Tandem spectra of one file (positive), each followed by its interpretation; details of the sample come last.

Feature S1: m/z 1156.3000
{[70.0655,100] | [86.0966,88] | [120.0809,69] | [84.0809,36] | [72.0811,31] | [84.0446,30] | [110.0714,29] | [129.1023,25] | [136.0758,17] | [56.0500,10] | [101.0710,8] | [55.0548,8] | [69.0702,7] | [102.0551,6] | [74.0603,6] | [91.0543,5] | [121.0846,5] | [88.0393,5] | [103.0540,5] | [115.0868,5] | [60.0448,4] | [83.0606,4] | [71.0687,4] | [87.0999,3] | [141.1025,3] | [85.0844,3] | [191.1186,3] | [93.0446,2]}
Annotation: Fragments with one fitting formula: 136.0758 C8H10NO+, 129.1023 C6H13N2O+, 120.0809 C8H10N+, 110.0714 C5H8N3+, 102.0551 C4H8NO2+, 101.0710 C4H9N2O+, 91.0543 C7H7+, 88.0393 C3H6NO2+, 86.0966 C5H12N+, 84.0809 C5H10N+, 84.0446 C4H6NO+, 74.0603 C3H8NO+, 72.0811 C4H10N+, 70.0655 C4H8N+, 69.0702 C5H9+, 56.0500 C3H6N+, 55.0548 C4H7+. Often a marker: 136.0758 (tyrosine immonium), 120.0809 (phenylalanine immonium), 110.0714 (histidine immonium); isomers are possible. RT 272 s.

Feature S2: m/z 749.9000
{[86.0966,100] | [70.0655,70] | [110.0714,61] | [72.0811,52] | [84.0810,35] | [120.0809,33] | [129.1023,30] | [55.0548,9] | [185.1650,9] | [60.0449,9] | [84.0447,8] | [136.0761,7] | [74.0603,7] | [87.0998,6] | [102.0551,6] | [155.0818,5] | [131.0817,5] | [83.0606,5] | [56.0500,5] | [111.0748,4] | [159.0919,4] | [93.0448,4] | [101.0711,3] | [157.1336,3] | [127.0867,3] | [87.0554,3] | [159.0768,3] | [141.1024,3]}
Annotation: Fragments with one fitting formula: 155.0818 C7H11N2O2+, 136.0761 C8H10NO+, 131.0817 C5H11N2O2+, 129.1023 C6H13N2O+, 120.0809 C8H10N+, 110.0714 C5H8N3+, 102.0551 C4H8NO2+, 86.0966 C5H12N+, 84.0810 C5H10N+, 84.0447 C4H6NO+, 74.0603 C3H8NO+, 72.0811 C4H10N+, 70.0655 C4H8N+, 60.0449 C2H6NO+, 55.0548 C4H7+. Often a marker: 120.0809 (phenylalanine immonium), 110.0714 (histidine immonium), 86.0966 (leucine or isoleucine immonium); isomers are possible. RT 274 s.

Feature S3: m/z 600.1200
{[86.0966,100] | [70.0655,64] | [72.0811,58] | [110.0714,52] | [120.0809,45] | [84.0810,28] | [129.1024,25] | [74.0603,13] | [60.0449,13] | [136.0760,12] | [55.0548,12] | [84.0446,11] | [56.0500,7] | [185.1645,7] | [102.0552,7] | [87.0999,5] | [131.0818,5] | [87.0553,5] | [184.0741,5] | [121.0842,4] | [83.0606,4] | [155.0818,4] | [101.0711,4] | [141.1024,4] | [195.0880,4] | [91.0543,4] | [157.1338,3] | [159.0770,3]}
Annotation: Fragments with one fitting formula: 136.0760 C8H10NO+, 131.0818 C5H11N2O2+, 129.1024 C6H13N2O+, 120.0809 C8H10N+, 110.0714 C5H8N3+, 102.0552 C4H8NO2+, 87.0553 C3H7N2O+, 86.0966 C5H12N+, 84.0810 C5H10N+, 84.0446 C4H6NO+, 74.0603 C3H8NO+, 72.0811 C4H10N+, 70.0655 C4H8N+, 60.0449 C2H6NO+, 56.0500 C3H6N+, 55.0548 C4H7+. Often a marker: 120.0809 (phenylalanine immonium), 110.0714 (histidine immonium), 84.0810 (lysine or pipecolate immonium); isomers are possible. RT 274 s.

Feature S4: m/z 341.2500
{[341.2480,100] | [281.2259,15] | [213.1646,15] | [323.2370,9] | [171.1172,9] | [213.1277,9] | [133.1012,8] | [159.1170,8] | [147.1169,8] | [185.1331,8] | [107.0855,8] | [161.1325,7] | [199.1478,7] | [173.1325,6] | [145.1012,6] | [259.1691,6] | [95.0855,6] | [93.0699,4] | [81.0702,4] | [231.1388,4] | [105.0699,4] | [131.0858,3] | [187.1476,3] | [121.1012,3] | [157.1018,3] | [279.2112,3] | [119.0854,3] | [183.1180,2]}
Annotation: Fragments with one fitting formula: 157.1018 C12H13+, 133.1012 C10H13+, 131.0858 C10H11+, 121.1012 C9H13+, 119.0854 C9H11+, 107.0855 C8H11+, 105.0699 C8H9+, 95.0855 C7H11+, 93.0699 C7H9+, 81.0702 C6H9+. RT 275 s.

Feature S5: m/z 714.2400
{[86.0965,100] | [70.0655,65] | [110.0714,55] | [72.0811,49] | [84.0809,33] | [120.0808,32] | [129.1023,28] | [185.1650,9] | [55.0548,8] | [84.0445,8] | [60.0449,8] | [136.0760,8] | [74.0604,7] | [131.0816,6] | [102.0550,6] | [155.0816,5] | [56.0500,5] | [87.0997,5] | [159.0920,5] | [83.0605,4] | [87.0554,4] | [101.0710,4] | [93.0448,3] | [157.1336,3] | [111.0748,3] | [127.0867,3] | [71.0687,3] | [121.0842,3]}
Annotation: Fragments with one fitting formula: 155.0816 C7H11N2O2+, 136.0760 C8H10NO+, 131.0816 C5H11N2O2+, 129.1023 C6H13N2O+, 120.0808 C8H10N+, 110.0714 C5H8N3+, 102.0550 C4H8NO2+, 86.0965 C5H12N+, 84.0809 C5H10N+, 84.0445 C4H6NO+, 74.0604 C3H8NO+, 72.0811 C4H10N+, 70.0655 C4H8N+, 60.0449 C2H6NO+, 56.0500 C3H6N+, 55.0548 C4H7+. Often a marker: 120.0808 (phenylalanine immonium), 110.0714 (histidine immonium), 86.0965 (leucine or isoleucine immonium); isomers are possible. RT 277 s.

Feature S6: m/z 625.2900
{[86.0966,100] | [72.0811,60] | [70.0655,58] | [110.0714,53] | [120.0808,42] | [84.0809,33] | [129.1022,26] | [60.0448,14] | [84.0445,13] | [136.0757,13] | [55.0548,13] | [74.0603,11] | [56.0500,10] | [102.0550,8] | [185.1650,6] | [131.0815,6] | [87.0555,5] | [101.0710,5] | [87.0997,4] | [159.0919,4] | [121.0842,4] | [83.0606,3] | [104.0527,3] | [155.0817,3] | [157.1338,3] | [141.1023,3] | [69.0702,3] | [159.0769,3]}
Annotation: Fragments with one fitting formula: 136.0757 C8H10NO+, 131.0815 C5H11N2O2+, 129.1022 C6H13N2O+, 120.0808 C8H10N+, 110.0714 C5H8N3+, 102.0550 C4H8NO2+, 87.0555 C3H7N2O+, 86.0966 C5H12N+, 84.0809 C5H10N+, 84.0445 C4H6NO+, 74.0603 C3H8NO+, 72.0811 C4H10N+, 70.0655 C4H8N+, 60.0448 C2H6NO+, 56.0500 C3H6N+, 55.0548 C4H7+. Often a marker: 120.0808 (phenylalanine immonium), 110.0714 (histidine immonium), 86.0966 (leucine or isoleucine immonium); isomers are possible. RT 278 s.

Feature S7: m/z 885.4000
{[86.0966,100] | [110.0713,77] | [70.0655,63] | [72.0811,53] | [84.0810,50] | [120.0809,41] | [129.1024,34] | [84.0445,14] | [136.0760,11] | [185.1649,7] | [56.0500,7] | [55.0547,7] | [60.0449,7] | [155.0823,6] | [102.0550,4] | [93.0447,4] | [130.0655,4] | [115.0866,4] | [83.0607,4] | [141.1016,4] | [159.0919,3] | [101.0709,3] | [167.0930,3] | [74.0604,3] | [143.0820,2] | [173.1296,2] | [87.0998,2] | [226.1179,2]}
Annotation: Fragments with one fitting formula: 136.0760 C8H10NO+, 129.1024 C6H13N2O+, 120.0809 C8H10N+, 110.0713 C5H8N3+, 86.0966 C5H12N+, 84.0810 C5H10N+, 84.0445 C4H6NO+, 72.0811 C4H10N+, 70.0655 C4H8N+, 60.0449 C2H6NO+, 56.0500 C3H6N+, 55.0547 C4H7+. Often a marker: 120.0809 (phenylalanine immonium), 110.0713 (histidine immonium), 86.0966 (leucine or isoleucine immonium); isomers are possible. RT 278 s.

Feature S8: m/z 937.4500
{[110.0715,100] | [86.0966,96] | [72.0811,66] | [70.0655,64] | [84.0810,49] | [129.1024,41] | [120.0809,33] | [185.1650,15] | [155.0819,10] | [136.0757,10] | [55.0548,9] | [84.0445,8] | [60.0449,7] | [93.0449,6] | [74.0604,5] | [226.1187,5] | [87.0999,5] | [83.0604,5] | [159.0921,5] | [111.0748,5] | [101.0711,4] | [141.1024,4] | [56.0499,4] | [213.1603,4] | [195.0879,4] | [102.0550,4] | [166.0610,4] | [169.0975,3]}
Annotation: Fragments with one fitting formula: 155.0819 C7H11N2O2+, 136.0757 C8H10NO+, 129.1024 C6H13N2O+, 120.0809 C8H10N+, 110.0715 C5H8N3+, 93.0449 C5H5N2+, 86.0966 C5H12N+, 84.0810 C5H10N+, 84.0445 C4H6NO+, 74.0604 C3H8NO+, 72.0811 C4H10N+, 70.0655 C4H8N+, 60.0449 C2H6NO+, 55.0548 C4H7+. Often a marker: 120.0809 (phenylalanine immonium), 110.0715 (histidine immonium), 86.0966 (leucine or isoleucine immonium); isomers are possible. RT 283 s.

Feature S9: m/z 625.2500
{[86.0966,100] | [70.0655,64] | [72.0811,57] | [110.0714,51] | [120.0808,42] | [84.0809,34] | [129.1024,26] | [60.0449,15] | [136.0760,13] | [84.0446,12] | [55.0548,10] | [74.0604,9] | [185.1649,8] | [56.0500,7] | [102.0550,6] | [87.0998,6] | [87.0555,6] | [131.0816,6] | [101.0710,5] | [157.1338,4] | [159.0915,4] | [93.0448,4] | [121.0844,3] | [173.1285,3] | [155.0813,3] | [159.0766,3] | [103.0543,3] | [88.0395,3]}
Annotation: Fragments with one fitting formula: 136.0760 C8H10NO+, 131.0816 C5H11N2O2+, 129.1024 C6H13N2O+, 120.0808 C8H10N+, 110.0714 C5H8N3+, 102.0550 C4H8NO2+, 87.0555 C3H7N2O+, 86.0966 C5H12N+, 84.0809 C5H10N+, 84.0446 C4H6NO+, 74.0604 C3H8NO+, 72.0811 C4H10N+, 70.0655 C4H8N+, 60.0449 C2H6NO+, 56.0500 C3H6N+, 55.0548 C4H7+. Often a marker: 120.0808 (phenylalanine immonium), 110.0714 (histidine immonium), 86.0966 (leucine or isoleucine immonium); isomers are possible. RT 290 s.

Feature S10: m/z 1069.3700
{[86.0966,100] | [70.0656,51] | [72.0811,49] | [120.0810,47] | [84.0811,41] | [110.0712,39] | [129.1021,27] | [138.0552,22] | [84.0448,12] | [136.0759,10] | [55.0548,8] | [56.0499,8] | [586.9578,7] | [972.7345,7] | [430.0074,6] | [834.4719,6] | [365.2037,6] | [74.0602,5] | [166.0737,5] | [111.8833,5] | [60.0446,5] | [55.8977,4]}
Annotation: Fragments with one fitting formula: 138.0552 C7H8NO2+, 136.0759 C8H10NO+, 120.0810 C8H10N+, 110.0712 C5H8N3+, 86.0966 C5H12N+, 84.0811 C5H10N+, 84.0448 C4H6NO+, 74.0602 C3H8NO+, 72.0811 C4H10N+, 70.0656 C4H8N+, 56.0499 C3H6N+, 55.0548 C4H7+. Often a marker: 120.0810 (phenylalanine immonium), 110.0712 (histidine immonium), 86.0966 (leucine or isoleucine immonium); isomers are possible. RT 309 s.

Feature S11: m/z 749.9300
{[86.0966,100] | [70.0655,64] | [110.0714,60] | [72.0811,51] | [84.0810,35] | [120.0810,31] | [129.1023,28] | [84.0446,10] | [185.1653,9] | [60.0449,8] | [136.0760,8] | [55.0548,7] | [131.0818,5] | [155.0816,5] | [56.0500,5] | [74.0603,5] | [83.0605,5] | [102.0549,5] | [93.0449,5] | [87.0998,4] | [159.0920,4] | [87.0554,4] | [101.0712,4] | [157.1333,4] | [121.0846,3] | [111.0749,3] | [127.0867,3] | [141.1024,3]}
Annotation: Fragments with one fitting formula: 155.0816 C7H11N2O2+, 136.0760 C8H10NO+, 131.0818 C5H11N2O2+, 129.1023 C6H13N2O+, 120.0810 C8H10N+, 110.0714 C5H8N3+, 86.0966 C5H12N+, 84.0810 C5H10N+, 84.0446 C4H6NO+, 74.0603 C3H8NO+, 72.0811 C4H10N+, 70.0655 C4H8N+, 60.0449 C2H6NO+, 56.0500 C3H6N+, 55.0548 C4H7+. Often a marker: 120.0810 (phenylalanine immonium), 110.0714 (histidine immonium), 86.0966 (leucine or isoleucine immonium); isomers are possible. RT 313 s.

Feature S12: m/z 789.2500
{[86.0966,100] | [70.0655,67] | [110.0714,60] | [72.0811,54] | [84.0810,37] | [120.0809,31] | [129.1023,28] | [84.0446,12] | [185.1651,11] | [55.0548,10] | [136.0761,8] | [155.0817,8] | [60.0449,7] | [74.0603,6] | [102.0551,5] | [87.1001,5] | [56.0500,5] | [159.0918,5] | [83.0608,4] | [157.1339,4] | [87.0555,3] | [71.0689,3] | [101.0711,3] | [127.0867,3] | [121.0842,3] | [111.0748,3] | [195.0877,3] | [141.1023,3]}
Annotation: Fragments with one fitting formula: 155.0817 C7H11N2O2+, 136.0761 C8H10NO+, 129.1023 C6H13N2O+, 120.0809 C8H10N+, 110.0714 C5H8N3+, 102.0551 C4H8NO2+, 86.0966 C5H12N+, 84.0810 C5H10N+, 84.0446 C4H6NO+, 74.0603 C3H8NO+, 72.0811 C4H10N+, 70.0655 C4H8N+, 60.0449 C2H6NO+, 56.0500 C3H6N+, 55.0548 C4H7+. Often a marker: 120.0809 (phenylalanine immonium), 110.0714 (histidine immonium), 86.0966 (leucine or isoleucine immonium); isomers are possible. RT 314 s.

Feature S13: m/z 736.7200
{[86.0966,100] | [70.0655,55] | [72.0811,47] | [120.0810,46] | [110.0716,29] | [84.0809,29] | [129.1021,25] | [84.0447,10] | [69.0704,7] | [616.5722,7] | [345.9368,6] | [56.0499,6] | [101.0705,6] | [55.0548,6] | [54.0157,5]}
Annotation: Ranked ion formulas (unconfirmed): C47H94NO4+, score 0.52. If C47H94NO4+: fragments: 69.0704 C5H9+, 55.0548 C4H7+. RT 319 s.

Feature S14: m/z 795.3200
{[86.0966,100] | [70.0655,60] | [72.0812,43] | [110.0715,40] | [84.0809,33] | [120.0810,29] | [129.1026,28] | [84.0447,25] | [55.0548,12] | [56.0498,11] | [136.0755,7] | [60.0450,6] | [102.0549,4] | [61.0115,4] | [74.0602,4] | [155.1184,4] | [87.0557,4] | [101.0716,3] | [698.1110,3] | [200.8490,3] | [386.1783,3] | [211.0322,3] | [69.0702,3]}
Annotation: Fragments with one fitting formula: 129.1026 C6H13N2O+, 120.0810 C8H10N+, 110.0715 C5H8N3+, 86.0966 C5H12N+, 84.0809 C5H10N+, 84.0447 C4H6NO+, 72.0812 C4H10N+, 70.0655 C4H8N+, 60.0450 C2H6NO+, 56.0498 C3H6N+, 55.0548 C4H7+. Often a marker: 120.0810 (phenylalanine immonium), 110.0715 (histidine immonium), 86.0966 (leucine or isoleucine immonium); isomers are possible. RT 324 s.

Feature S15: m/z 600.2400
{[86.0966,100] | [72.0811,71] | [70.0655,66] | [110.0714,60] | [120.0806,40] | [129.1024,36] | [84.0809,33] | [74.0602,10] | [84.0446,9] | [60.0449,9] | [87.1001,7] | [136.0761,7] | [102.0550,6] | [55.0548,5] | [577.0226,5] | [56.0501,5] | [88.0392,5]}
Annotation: Ranked ion formulas (unconfirmed): C26H38N3O13+, score 0.36. Fragments with one fitting formula: 136.0761 C8H10NO+, 129.1024 C6H13N2O+, 120.0806 C8H10N+, 110.0714 C5H8N3+, 102.0550 C4H8NO2+, 86.0966 C5H12N+, 84.0809 C5H10N+, 84.0446 C4H6NO+, 74.0602 C3H8NO+, 72.0811 C4H10N+, 70.0655 C4H8N+, 60.0449 C2H6NO+, 55.0548 C4H7+. Often a marker: 120.0806 (phenylalanine immonium), 110.0714 (histidine immonium), 86.0966 (leucine or isoleucine immonium); isomers are possible. RT 329 s.

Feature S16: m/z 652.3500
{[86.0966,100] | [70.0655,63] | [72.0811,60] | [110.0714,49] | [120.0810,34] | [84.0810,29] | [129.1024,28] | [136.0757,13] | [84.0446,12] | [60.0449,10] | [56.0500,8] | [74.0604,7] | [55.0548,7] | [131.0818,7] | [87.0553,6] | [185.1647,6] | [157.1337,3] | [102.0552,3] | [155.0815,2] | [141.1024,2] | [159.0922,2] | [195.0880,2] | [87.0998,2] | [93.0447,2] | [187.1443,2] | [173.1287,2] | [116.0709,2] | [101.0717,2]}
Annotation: Fragments with one fitting formula: 136.0757 C8H10NO+, 131.0818 C5H11N2O2+, 129.1024 C6H13N2O+, 120.0810 C8H10N+, 110.0714 C5H8N3+, 87.0553 C3H7N2O+, 86.0966 C5H12N+, 84.0810 C5H10N+, 84.0446 C4H6NO+, 74.0604 C3H8NO+, 72.0811 C4H10N+, 70.0655 C4H8N+, 60.0449 C2H6NO+, 56.0500 C3H6N+, 55.0548 C4H7+. Often a marker: 120.0810 (phenylalanine immonium), 110.0714 (histidine immonium), 86.0966 (leucine or isoleucine immonium); isomers are possible. RT 337 s.

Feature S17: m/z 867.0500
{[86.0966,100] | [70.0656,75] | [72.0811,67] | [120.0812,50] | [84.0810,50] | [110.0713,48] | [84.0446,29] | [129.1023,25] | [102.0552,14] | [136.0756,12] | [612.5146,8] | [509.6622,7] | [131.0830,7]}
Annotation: Fragments with one fitting formula: 129.1023 C6H13N2O+, 120.0812 C8H10N+, 110.0713 C5H8N3+, 102.0552 C4H8NO2+, 86.0966 C5H12N+, 84.0810 C5H10N+, 84.0446 C4H6NO+, 72.0811 C4H10N+, 70.0656 C4H8N+. Often a marker: 120.0812 (phenylalanine immonium), 110.0713 (histidine immonium), 86.0966 (leucine or isoleucine immonium); isomers are possible. RT 340 s.

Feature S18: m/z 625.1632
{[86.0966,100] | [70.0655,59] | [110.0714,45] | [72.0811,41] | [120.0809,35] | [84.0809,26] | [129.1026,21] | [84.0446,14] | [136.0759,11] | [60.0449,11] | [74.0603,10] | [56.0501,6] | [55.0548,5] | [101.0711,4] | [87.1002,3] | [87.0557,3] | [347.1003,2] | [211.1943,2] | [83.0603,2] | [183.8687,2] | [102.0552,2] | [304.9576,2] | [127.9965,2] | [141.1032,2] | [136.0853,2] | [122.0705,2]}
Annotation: Fragments with one fitting formula: 136.0759 C8H10NO+, 129.1026 C6H13N2O+, 120.0809 C8H10N+, 110.0714 C5H8N3+, 86.0966 C5H12N+, 84.0809 C5H10N+, 84.0446 C4H6NO+, 74.0603 C3H8NO+, 72.0811 C4H10N+, 70.0655 C4H8N+, 60.0449 C2H6NO+, 56.0501 C3H6N+, 55.0548 C4H7+. Often a marker: 120.0809 (phenylalanine immonium), 110.0714 (histidine immonium), 86.0966 (leucine or isoleucine immonium); isomers are possible. RT 344 s.

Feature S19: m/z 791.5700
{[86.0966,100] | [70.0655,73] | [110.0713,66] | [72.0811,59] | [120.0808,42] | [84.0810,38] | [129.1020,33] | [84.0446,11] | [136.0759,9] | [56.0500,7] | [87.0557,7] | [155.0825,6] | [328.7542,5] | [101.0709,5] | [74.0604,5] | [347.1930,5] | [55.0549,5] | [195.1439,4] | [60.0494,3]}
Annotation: Fragments with one fitting formula: 136.0759 C8H10NO+, 120.0808 C8H10N+, 110.0713 C5H8N3+, 101.0709 C4H9N2O+, 87.0557 C3H7N2O+, 86.0966 C5H12N+, 84.0810 C5H10N+, 84.0446 C4H6NO+, 74.0604 C3H8NO+, 72.0811 C4H10N+, 70.0655 C4H8N+, 56.0500 C3H6N+. Often a marker: 120.0808 (phenylalanine immonium), 110.0713 (histidine immonium), 86.0966 (leucine or isoleucine immonium); isomers are possible. RT 350 s.

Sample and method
Species: Mus musculus
Mass spectrometer: Q Exactive
Preparation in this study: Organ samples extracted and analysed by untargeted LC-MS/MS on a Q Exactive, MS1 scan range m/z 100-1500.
Run details: sex: female; material: blood
Dataset: ABX 3D Mouse Plates 22-28
Accession: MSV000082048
